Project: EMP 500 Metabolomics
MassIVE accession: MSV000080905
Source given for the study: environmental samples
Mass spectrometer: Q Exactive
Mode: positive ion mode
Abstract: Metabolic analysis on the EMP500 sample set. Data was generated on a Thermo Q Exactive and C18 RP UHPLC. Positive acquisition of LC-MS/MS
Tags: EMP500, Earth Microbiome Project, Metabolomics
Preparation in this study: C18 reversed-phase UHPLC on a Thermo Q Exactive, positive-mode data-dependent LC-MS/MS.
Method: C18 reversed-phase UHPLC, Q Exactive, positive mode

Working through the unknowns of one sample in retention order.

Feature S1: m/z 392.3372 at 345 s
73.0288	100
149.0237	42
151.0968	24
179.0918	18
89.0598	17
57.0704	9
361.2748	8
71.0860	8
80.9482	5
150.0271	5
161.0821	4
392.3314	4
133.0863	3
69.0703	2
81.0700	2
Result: Likely formula C21H42O5 ([M+NH4]+, ion C21H46NO5+). Estimated probability 0.78.
Chance of each structure for C21H42O5 [M+NH4]+: CCCCCCCCCCCCCCOCCOCCOCCOC=O (in silico): 0.19; not listed: 0.81
Assigned peaks: 57.0704 C4H9+; 71.0860 C5H11+; 73.0288 C3H5O2+; 151.0968 C6H15O4+; 161.0821 C7H13O4+; 179.0918 C7H15O5+

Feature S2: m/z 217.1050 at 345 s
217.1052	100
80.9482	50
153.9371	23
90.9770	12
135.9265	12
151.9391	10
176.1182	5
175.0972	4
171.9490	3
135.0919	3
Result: Reads as inorganic or metal-containing ion. Estimated probability 0.80.

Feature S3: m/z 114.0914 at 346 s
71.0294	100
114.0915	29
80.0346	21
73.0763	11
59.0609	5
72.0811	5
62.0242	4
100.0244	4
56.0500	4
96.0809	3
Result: Tentative composition C6H12NO+. Much of the strong signal is not assigned to this ion.

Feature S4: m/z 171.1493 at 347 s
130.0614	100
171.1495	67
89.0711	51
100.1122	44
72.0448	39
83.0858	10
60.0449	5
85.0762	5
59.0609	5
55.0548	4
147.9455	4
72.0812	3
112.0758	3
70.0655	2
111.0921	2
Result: Likely formula C9H18N2O ([M+H]+, ion C9H19N2O+). Estimated probability 0.90.
Chance of each structure for C9H18N2O [M+H]+: 3-amino-N-cyclohexylpropanamide, NCCC(=O)NC1CCCCC1: 0.21; 3-amino-N-(1-methylcyclopentyl)propanamide, CC1(NC(=O)CCN)CCCC1: 0.05; 2-amino-N-cyclohexylpropanamide, CC(N)C(=O)NC1CCCCC1: 0.03; 3-Cyclohexyl-1,1-dimethylurea, CN(C)C(=O)NC1CCCCC1: 0.03; not listed: 0.68
Assigned peaks: 55.0548 C4H7+; 59.0609 C2H7N2+; 60.0449 C2H6NO+; 72.0448 C3H6NO+; 83.0858 C6H11+; 85.0762 C4H9N2+; 89.0711 C3H9N2O+; 100.1122 C6H14N+; 171.1495 C9H19N2O+ precursor

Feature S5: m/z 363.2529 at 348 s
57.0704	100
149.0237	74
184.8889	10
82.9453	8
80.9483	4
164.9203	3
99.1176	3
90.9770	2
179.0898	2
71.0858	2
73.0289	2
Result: Tentative composition C22H35O4+. Estimated probability 0.50.
Chance of each structure for C22H34O4 [M+H]+: Diisoheptyl phthalate, CC(C)CCCCOC(=O)c1ccccc1C(=O)OCCCCC(C)C: 0.24; Diheptyl phthalate, CCCCCCCOC(=O)c1ccccc1C(=O)OCCCCCCC: 0.07; not listed: 0.69
Assigned peaks: 57.0704 C4H9+; 149.0237 C8H5O3+

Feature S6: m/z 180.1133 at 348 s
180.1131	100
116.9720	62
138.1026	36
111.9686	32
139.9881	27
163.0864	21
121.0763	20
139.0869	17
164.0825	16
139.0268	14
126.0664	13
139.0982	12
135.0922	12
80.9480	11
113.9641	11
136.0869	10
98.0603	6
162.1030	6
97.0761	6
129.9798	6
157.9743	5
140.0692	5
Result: Tentative composition C9H14N3O+. A better scan would help confirm this.

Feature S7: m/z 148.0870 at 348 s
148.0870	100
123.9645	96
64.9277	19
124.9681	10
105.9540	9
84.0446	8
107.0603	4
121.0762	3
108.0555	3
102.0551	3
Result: Ion formula C8H10N3+; adduct and structure open. A better scan would help confirm this. Much of the strong signal is not assigned to this ion.

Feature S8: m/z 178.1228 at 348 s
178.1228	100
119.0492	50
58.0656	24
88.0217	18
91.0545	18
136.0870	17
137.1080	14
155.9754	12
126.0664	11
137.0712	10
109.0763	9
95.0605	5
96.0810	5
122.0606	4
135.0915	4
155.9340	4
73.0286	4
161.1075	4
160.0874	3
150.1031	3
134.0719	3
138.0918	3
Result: Ion formula C11H16NO+; adduct and structure open.

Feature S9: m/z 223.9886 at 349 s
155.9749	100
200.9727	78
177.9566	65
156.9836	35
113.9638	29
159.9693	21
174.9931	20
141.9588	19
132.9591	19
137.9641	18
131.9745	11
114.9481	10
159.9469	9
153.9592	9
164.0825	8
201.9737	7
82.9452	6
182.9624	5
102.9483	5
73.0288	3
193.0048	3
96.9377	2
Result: Reads as inorganic or metal-containing ion. Estimated probability 0.80.

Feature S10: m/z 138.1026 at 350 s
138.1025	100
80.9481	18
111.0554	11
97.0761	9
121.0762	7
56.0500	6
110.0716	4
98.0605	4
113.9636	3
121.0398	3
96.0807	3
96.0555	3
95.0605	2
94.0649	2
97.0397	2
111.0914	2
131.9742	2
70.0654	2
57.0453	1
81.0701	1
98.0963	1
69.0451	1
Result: Tentative composition C7H12N3+.

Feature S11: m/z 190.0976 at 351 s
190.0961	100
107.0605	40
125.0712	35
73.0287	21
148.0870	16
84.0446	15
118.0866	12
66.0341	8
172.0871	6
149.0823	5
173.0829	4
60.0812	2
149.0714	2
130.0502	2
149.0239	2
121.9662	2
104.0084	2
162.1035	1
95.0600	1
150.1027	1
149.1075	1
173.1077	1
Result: Neutral losses: H2O to 172.0871, C2H2O to 148.0870. Low-mass fragments fit 107.0605 C6H7N2+, 84.0446 C4H6NO+, 66.0341 C4H4N+, 60.0812 C3H10N+. Often a marker: 84.0446 (glutamate or glutamine fragment); isomers are possible. No confident formula. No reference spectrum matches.

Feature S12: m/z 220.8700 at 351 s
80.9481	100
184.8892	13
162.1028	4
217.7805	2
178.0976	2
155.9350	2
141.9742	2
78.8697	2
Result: Reads as inorganic or metal-containing ion. Estimated probability 0.80.

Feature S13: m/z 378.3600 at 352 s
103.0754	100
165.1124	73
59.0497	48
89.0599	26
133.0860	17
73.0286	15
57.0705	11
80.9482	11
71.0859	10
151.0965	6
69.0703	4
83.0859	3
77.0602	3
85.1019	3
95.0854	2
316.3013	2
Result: Tentatively 1-[2-[2-(2-methoxyethoxy)ethoxy]ethoxy]tetradecane, CCCCCCCCCCCCCCOCCOCCOCCOC or a related isomer (C21H44O4, [M+NH4]+). Estimated probability 0.63.
Chance of each structure for C21H44O4 [M+NH4]+: 1-[2-[2-(2-methoxyethoxy)ethoxy]ethoxy]tetradecane, CCCCCCCCCCCCCCOCCOCCOCCOC: 0.63; not listed: 0.37
Assigned peaks: 57.0705 C4H9+; 59.0497 C3H7O+; 69.0703 C5H9+; 71.0859 C5H11+; 73.0286 C3H5O2+; 103.0754 C5H11O2+; 151.0965 C6H15O4+; 165.1124 C7H17O4+

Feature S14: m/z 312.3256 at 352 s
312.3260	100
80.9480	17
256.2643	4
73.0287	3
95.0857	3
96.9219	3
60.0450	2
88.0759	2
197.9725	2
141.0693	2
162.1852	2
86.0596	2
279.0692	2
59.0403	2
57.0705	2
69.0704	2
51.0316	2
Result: Likely formula C20H41NO ([M+H]+, ion C20H42NO+).

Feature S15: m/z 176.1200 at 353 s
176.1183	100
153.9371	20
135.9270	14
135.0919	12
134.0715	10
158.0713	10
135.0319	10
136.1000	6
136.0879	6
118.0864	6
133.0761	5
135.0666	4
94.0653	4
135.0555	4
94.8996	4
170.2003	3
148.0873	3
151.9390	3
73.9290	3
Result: Low-mass fragments fit 135.0919 C8H11N2+, 133.0761 C8H9N2+, 94.0653 C6H8N+. No confident formula. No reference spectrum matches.

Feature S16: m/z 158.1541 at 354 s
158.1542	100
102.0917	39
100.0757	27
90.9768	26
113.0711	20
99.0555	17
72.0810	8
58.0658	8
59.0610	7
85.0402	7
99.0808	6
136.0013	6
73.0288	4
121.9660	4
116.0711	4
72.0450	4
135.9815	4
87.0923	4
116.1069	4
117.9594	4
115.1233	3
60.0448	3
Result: Ion formula C9H20NO+; adduct and structure open.

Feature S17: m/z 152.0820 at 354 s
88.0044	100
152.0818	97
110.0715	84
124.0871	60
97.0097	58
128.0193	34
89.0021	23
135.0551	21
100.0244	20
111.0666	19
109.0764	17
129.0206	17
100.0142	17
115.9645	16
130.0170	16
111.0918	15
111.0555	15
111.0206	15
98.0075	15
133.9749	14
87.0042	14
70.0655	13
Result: Tentative composition C7H10N3O+.

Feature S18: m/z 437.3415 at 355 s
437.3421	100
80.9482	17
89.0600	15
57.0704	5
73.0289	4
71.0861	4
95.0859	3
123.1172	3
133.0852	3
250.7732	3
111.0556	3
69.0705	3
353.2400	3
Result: Tentative composition C30H45O2+. A better scan would help confirm this. Estimated probability 0.73.
Assigned peaks: 57.0704 C4H9+; 69.0705 C5H9+; 71.0861 C5H11+; 73.0289 C3H5O2+; 95.0859 C7H11+; 123.1172 C9H15+; 437.3421 C30H45O2+ precursor

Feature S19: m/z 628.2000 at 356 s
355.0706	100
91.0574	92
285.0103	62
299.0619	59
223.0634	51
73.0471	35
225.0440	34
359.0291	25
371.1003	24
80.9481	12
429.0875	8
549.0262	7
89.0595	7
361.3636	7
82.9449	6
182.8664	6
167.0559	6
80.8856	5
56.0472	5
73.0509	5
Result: Reads as siloxane background ion. Estimated probability 0.95.

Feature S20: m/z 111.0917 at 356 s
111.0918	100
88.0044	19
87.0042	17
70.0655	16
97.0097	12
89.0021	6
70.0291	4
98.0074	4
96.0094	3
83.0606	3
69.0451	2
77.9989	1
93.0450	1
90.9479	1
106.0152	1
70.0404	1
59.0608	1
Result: Ion formula C6H11N2+; adduct and structure open. A better scan would help confirm this.

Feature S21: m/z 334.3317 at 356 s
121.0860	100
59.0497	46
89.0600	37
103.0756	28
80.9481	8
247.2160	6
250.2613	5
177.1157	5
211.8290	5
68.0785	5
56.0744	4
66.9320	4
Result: Likely formula C19H40O3 ([M+NH4]+, ion C19H44NO3+). Estimated probability 0.76.
Chance of each structure for C19H40O3 [M+NH4]+: CCCCCCCCCCCCCCOCCOCCOC (in silico): 0.21; not listed: 0.79
Assigned peaks: 59.0497 C3H7O+; 103.0756 C5H11O2+; 121.0860 C5H13O3+

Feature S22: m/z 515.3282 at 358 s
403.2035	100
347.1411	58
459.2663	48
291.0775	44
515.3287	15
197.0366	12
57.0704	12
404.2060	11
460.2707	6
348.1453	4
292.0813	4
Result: Likely formula C31H47O4P ([M+H]+, ion C31H48O4P+). Estimated probability 0.82.
Assigned peaks: 57.0704 C4H9+; 197.0366 C9H10O3P+; 291.0775 C15H16O4P+; 347.1411 C19H24O4P+; 403.2035 C23H32O4P+; 459.2663 C27H40O4P+; 515.3287 C31H48O4P+ precursor
